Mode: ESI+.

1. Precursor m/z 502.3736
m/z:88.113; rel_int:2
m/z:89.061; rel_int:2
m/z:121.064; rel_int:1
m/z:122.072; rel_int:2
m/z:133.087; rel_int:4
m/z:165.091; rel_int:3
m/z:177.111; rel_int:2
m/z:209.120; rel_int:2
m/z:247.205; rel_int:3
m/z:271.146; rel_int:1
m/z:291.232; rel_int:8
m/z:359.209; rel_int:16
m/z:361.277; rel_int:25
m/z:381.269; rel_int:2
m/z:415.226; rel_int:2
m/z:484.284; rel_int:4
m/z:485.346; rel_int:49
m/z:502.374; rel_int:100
[M+NH4]+ of C27H48O7; a weak lead is CCCCCCCCCc1ccc(OCCOCCOCCOCCOCCOCCO)cc1 or something close to it. Observed at 1.4 min.

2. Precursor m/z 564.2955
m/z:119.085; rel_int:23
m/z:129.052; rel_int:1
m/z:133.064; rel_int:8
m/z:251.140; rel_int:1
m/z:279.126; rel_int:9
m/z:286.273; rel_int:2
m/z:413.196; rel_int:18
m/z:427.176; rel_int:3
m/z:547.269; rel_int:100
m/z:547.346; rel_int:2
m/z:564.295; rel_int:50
Assigned ions: 547.269 C33H39O7+, 413.196 C24H29O6+, 133.064 C9H9O+, 119.085 C9H11+. Best ion formula, uncertain: C33H42NO7+. Observed at 1.4 min.

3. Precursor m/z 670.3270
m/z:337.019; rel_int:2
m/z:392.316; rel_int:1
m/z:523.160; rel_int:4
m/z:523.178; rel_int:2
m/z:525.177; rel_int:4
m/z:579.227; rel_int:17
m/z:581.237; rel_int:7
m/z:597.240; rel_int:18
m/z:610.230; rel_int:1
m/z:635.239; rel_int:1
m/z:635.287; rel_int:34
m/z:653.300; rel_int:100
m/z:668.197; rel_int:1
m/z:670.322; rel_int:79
Mass differences fit NH3 to 653.300. Observed at 1.4 min.

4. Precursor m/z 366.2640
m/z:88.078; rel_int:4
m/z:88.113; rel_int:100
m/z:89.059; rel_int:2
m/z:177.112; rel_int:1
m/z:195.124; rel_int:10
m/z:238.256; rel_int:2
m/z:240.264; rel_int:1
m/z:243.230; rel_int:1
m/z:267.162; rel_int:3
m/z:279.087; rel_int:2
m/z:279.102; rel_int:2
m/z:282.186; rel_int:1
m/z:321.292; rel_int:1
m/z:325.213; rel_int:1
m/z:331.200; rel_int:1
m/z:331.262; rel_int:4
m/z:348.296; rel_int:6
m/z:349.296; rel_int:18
Formula candidates: C21H36NO4+, score 0.37. By mass alone: 88.113 C5H14N+. Observed at 1.5 min.

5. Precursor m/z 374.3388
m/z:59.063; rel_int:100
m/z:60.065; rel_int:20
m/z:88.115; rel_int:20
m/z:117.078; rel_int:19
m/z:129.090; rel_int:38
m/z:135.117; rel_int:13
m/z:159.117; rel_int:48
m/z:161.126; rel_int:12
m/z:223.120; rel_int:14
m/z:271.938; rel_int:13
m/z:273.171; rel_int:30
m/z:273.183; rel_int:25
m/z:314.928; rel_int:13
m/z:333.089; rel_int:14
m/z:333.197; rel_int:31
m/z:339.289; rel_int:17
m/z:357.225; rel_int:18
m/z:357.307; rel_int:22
By mass alone: 159.117 C12H15+, 135.117 C10H15+. Observed at 1.5 min.

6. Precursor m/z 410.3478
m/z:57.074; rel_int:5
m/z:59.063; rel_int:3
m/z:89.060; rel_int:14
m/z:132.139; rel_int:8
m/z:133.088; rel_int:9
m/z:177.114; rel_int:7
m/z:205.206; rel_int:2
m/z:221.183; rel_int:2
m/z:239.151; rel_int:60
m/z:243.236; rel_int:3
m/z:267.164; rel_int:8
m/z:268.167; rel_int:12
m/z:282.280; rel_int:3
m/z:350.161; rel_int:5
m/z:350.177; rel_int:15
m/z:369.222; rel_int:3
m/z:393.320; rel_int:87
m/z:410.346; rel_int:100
Mass differences fit NH3 to 393.320. By mass alone: 132.139 C7H18NO+, 89.060 C4H9O2+. Often a marker: 89.060 (polyethylene glycol unit); isomers are possible. Observed at 1.5 min.

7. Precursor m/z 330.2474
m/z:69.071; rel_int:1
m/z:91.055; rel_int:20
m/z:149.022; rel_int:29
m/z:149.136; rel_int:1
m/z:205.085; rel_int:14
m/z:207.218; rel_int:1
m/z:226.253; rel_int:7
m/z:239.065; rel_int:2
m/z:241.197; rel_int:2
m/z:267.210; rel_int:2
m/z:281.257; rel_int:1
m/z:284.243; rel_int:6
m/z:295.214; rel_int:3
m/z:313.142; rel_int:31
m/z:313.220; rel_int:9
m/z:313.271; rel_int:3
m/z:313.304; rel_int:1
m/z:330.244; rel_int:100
Fragment formulas: 313.220 C18H33O2S+, 241.197 C15H29S+, 226.253 C15H32N+, 91.055 C7H7+, 69.071 C5H9+. C18H36NO2S+; most likely C18H35NO2S as [M+H]+. No structure assigned. Observed at 1.5 min.

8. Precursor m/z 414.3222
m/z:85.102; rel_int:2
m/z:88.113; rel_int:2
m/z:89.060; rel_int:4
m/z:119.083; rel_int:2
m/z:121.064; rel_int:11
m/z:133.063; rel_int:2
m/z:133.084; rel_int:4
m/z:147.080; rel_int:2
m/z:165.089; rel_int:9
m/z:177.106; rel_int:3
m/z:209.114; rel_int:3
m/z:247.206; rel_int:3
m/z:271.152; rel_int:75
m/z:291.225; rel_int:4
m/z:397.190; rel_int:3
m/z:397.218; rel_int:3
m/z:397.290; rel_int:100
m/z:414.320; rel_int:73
The ion is C23H44NO5+. A better scan would help confirm this. Observed at 1.6 min.

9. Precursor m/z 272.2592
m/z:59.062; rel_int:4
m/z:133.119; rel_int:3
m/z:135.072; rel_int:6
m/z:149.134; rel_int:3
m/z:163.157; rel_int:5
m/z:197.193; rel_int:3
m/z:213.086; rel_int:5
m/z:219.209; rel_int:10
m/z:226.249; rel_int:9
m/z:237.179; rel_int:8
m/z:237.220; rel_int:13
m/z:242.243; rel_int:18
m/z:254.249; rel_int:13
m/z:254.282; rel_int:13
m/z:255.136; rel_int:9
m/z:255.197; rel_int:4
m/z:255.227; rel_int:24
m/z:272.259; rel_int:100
The ion is C16H34NO2+. Observed at 1.6 min.

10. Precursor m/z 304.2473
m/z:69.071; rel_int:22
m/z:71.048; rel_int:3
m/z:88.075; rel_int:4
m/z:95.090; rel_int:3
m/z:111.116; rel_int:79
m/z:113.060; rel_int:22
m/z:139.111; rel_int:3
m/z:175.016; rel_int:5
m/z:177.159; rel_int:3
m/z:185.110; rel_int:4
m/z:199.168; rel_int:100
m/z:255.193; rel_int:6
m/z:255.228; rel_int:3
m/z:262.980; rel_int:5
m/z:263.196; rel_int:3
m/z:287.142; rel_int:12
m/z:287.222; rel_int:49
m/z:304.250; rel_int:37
Likely 2,2,4-Trimethyl-1,3-pentadienol diisobutyrate, CC(C)C(=O)OCC(C)(C)C(OC(=O)C(C)C)C(C)C (C16H30O4, [M+NH4]+). Class: Carboxylic acids and derivatives. Observed at 1.6 min.
Structure candidates for C16H30O4 [M+NH4]+, most likely first: 2,2,4-Trimethyl-1,3-pentadienol diisobutyrate, CC(C)C(=O)OCC(C)(C)C(OC(=O)C(C)C)C(C)C 0.86; none of these 0.14

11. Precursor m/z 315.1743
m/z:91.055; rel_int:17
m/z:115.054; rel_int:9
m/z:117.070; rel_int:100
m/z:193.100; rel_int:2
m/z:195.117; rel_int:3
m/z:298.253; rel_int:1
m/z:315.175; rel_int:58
Assigned ions: 117.070 C9H9+, 91.055 C7H7+. Best ion formula, uncertain: C23H23O+. Observed at 1.6 min.

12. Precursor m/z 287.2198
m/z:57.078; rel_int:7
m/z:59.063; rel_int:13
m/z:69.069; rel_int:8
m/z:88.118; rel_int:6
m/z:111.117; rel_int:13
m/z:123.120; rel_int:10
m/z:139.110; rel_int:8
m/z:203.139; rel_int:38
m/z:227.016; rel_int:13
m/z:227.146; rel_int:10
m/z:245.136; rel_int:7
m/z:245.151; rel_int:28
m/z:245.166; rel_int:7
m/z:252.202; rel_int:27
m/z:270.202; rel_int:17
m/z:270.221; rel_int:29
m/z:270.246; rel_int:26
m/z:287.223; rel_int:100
Best ion formula, uncertain: C16H31O4+. A better scan would help confirm this. Observed at 1.6 min.

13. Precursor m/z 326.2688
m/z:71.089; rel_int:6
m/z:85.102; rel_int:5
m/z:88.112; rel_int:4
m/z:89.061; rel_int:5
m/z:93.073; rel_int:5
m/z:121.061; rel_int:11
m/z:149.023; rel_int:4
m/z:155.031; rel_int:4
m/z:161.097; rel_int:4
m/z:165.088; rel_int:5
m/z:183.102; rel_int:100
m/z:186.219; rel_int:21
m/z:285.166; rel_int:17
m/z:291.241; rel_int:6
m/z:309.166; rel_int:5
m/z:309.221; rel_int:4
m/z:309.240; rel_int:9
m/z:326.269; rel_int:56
Formula candidates: C19H36NO3+, score 0.56. The first would be C19H35NO3 as [M+H]+. Under C19H36NO3+: fragment formulas: 183.102 C10H15O3+, 88.112 C5H14N+, 85.102 C6H13+. Observed at 1.6 min.

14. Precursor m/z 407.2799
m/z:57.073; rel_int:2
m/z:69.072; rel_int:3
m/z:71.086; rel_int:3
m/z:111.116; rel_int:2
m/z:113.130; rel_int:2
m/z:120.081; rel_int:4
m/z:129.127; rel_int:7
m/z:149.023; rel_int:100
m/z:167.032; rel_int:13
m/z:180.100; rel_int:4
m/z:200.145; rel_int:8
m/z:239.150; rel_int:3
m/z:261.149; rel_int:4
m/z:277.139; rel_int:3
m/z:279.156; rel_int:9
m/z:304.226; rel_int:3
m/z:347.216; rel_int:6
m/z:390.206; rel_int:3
C24H39O5+; most likely C24H38O5 as [M+H]+. No structure assigned. A better scan would help confirm this. Observed at 1.7 min.

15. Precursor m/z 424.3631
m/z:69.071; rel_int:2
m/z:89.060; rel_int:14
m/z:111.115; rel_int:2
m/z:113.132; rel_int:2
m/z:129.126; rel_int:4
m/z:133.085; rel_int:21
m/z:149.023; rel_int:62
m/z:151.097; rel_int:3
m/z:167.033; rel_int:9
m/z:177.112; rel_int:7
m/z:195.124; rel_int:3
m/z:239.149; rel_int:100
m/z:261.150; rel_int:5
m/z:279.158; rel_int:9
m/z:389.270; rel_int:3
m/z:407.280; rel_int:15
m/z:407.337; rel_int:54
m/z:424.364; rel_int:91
[M+NH4]+ of C22H46O6; a weak lead is Laureth-5, CCCCCCCCCCCCOCCOCCOCCOCCOCCO or something close to it. Class: Organooxygen compounds. Observed at 1.7 min.
Structure candidates for C22H46O6 [M+NH4]+, most likely first: Laureth-5, CCCCCCCCCCCCOCCOCCOCCOCCOCCO 0.67; CCCCCCC(C)CCCCOCCOCCOCCOCCOCCO 0.05; CCCCCCCCCC(C)COCCOCCOCCOCCOCCO 0.04; CCCCCCCCCCC(C)OCCOCCOCCOCCOCCO 0.04; none of these 0.20

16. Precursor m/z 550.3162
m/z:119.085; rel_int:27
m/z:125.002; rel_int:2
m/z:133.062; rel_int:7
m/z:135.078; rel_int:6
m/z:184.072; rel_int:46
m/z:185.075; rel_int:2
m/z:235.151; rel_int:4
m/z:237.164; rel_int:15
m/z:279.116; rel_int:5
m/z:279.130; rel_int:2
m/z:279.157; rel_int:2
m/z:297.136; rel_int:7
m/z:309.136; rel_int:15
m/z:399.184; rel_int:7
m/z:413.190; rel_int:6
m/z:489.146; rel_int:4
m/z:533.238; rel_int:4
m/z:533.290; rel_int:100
Mass differences fit NH3 to 533.290. Observed at 1.7 min.

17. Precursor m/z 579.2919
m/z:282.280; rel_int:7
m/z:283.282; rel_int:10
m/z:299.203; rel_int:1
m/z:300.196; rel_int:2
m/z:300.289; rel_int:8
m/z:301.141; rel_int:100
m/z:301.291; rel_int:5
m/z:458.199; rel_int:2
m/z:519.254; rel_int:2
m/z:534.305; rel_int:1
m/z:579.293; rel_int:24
Best ion formula, uncertain: C32H44NaO8+. A better scan would help confirm this. Observed at 1.7 min.

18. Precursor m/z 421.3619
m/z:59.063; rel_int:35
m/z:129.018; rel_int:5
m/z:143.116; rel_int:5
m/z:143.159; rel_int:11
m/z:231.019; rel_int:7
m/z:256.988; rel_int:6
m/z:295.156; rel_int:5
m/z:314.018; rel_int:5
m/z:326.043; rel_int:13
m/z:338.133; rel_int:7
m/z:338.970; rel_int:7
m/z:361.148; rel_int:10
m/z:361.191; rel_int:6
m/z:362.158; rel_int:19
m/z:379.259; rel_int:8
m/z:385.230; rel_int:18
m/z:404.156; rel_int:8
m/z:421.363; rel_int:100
Best ion formula, uncertain: C22H49N2O5+. This ion alone may not settle the call. Observed at 1.8 min.

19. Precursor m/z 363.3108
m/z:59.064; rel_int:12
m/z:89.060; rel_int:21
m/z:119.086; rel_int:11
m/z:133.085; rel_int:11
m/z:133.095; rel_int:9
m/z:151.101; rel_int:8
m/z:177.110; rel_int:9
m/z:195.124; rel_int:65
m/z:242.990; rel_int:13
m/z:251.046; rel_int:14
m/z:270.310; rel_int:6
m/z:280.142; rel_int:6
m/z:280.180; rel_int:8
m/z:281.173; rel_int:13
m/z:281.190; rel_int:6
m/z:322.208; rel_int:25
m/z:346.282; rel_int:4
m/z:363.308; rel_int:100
The ion is C20H43O5+. A better scan would help confirm this. Observed at 1.8 min.

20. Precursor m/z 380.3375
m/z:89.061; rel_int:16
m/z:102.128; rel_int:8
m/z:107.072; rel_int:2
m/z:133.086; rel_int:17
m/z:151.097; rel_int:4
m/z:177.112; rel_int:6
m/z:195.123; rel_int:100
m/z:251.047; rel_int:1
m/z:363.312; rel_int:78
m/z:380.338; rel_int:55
Peaks explained: 363.312 C20H43O5+, 195.123 C8H19O5+, 151.097 C6H15O4+. [M+NH4]+ of C20H42O5; probably 3,6,9,12-Tetraoxatetracosan-1-ol, CCCCCCCCCCCCOCCOCCOCCOCCO or a near isomer. Observed at 1.8 min.
Structure candidates for C20H42O5 [M+NH4]+, most likely first: 3,6,9,12-Tetraoxatetracosan-1-ol, CCCCCCCCCCCCOCCOCCOCCOCCO 0.79; 2-[2-[2-[2-(3-methylundecoxy)ethoxy]ethoxy]ethoxy]ethanol, CCCCCCCCC(C)CCOCCOCCOCCOCCO 0.04; none of these 0.17

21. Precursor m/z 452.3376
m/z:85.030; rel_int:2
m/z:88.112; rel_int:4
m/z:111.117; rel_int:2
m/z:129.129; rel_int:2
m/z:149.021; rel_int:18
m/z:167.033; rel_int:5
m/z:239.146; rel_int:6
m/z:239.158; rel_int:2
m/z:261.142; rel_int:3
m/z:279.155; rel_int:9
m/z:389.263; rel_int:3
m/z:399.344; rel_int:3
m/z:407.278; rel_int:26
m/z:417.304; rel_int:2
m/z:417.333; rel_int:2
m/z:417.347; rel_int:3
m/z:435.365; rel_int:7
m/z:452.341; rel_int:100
Mass differences fit C2H7N to 407.278. By mass alone: 111.117 C8H15+, 88.112 C5H14N+. Observed at 1.8 min.

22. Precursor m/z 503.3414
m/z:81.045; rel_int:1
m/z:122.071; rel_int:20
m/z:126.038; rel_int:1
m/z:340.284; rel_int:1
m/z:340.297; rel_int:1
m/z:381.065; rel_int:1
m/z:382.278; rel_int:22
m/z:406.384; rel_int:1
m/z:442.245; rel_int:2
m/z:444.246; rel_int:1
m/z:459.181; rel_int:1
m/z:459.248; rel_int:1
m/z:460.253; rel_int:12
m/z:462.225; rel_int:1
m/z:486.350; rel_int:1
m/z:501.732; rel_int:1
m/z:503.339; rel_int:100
C28H47N4O2S+; most likely C28H47N4O2S as [M]+. No structure assigned. Observed at 1.8 min.
Structure candidates for C28H47N4O2S [M]+, most likely first: CCCCCCCCCCCCCCCC(=O)OCCc1sc[n+](Cc2cnc(C)nc2N)c1C (in silico) 0.16; CCCCCCCCCCCCCCCC(=O)Nc1nc(C)ncc1C[n+]1csc(CCO)c1C (in silico) 0.05; none of these 0.79

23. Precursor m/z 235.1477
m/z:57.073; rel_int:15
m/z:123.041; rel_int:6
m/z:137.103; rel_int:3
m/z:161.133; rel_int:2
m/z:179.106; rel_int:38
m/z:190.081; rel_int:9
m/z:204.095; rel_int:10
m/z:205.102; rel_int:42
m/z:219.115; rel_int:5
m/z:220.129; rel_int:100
Best ion formula, uncertain: C18H19+. May be an in-source fragment. Observed at 1.8 min.

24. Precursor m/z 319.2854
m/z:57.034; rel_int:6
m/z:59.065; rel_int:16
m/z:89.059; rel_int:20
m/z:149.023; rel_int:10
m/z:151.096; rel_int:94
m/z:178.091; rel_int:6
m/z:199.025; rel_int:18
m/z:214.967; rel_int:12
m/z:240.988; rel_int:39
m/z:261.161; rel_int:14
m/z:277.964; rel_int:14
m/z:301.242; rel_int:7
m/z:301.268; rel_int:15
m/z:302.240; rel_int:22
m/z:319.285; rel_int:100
Best ion formula, uncertain: C18H39O4+. This ion alone may not settle the call. Observed at 1.8 min.

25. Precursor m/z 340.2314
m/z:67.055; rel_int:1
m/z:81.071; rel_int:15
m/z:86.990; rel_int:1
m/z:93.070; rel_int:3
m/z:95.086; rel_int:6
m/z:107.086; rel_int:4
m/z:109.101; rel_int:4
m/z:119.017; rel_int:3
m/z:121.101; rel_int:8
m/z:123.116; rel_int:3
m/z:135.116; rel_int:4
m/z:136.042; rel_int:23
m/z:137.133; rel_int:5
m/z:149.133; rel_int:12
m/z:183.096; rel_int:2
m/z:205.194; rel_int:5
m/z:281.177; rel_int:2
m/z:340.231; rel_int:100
Likely S-[(2E,6E)-farnesyl]-cysteine methyl ester, COC(=O)C(N)CSCC=C(C)CCC=C(C)CCC=C(C)C (C19H33NO2S, [M+H]+). Class: Prenol lipids. Observed at 1.8 min.
Structure candidates for C19H33NO2S [M+H]+, most likely first: S-[(2E,6E)-farnesyl]-cysteine methyl ester, COC(=O)C(N)CSCC=C(C)CCC=C(C)CCC=C(C)C 0.75; none of these 0.25

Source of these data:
Organism or sample type: Homo sapiens
Dose: 200 µM oleate for 24 h
Medium: delipidated serum DMEM
Material: HuH-7_Lok liver cell line cells
Genotype: non-targeting shRNA control
Treatment: BSA-oleate
Strain: HuH-7_Lok
Project: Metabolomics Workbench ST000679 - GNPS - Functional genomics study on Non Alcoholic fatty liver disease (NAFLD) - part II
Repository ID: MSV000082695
